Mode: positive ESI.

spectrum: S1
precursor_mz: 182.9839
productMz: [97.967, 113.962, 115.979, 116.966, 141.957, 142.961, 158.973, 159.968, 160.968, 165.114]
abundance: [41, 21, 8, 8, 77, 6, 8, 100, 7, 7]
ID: Likely inorganic or metal-containing ion. Elutes at 14.7 min.

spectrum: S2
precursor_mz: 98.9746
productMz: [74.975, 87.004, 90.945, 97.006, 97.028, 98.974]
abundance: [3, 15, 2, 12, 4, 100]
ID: Ion formula probably H3O4S+. May be an in-source fragment. Elutes at 14.9 min.

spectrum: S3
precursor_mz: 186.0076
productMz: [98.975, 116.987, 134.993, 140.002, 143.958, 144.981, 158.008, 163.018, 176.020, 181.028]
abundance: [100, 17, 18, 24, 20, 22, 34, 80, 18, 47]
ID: Likely calcium adduct ion: CaC6H7N2ONa+. A better scan would help confirm this. Elutes at 14.9 min.

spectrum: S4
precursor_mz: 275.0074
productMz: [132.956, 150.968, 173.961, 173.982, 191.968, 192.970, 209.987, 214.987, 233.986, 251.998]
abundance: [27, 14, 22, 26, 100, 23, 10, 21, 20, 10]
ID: Likely inorganic or metal-containing ion. Elutes at 14.6 min.

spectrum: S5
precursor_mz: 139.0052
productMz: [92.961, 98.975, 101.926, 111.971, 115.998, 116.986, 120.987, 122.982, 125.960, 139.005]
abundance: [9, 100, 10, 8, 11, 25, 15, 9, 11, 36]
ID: Ion formula probably C3H7O4S+. A better scan would help confirm this. Elutes at 14.7 min.

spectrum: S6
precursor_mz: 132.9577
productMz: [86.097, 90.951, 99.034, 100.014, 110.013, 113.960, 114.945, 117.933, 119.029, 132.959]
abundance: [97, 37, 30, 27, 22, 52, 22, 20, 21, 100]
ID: Likely iron adduct ion: FeC2H5O3+. A better scan would help confirm this. Elutes at 14.7 min.

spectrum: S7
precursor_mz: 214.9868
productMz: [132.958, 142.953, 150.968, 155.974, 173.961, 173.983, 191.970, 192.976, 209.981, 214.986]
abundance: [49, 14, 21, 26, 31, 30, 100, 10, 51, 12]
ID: Likely inorganic or metal-containing ion. Elutes at 14.7 min.

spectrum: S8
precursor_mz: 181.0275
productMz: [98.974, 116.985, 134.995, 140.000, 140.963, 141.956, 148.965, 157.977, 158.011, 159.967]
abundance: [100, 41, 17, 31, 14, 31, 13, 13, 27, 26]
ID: Likely inorganic or metal-containing ion. Elutes at 14.8 min.

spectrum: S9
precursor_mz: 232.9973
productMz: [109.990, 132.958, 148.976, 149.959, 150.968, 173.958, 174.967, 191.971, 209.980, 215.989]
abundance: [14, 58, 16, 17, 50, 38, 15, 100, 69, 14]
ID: Likely inorganic or metal-containing ion. Elutes at 14.8 min.

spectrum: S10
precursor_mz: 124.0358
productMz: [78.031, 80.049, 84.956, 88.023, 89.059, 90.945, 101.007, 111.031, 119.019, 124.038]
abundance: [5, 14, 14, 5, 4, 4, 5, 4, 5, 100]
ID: Mass differences fit CH2O2 to 78.031. Formula: undetermined. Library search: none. Elutes at 15.0 min.

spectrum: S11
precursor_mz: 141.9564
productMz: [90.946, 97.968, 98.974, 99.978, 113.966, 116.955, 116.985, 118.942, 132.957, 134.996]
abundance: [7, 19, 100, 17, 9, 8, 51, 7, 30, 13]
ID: Likely inorganic or metal-containing ion. Elutes at 15.0 min.

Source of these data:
Species: Mus musculus
Instrument: maXis
Study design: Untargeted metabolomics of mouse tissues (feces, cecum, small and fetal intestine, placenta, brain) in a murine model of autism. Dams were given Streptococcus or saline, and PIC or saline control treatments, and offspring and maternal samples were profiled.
Title: CalTech murine model autism study
Repository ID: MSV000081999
